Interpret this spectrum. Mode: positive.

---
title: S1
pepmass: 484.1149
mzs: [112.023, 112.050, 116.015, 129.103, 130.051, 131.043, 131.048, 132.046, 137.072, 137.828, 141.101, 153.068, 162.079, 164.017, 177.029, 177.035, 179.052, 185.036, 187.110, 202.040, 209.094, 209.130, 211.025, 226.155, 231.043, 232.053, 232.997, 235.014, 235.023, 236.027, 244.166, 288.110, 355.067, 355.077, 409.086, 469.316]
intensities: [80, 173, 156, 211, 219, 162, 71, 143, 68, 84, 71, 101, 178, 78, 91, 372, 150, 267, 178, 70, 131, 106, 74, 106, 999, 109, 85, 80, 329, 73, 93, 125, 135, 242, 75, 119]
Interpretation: Small ions: 137.072 C7H9N2O+, 130.051 C5H8NO3+. Elutes at 12.8 min. CE 15.

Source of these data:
Mass spectrometer: Waters SYNAPT G2-S
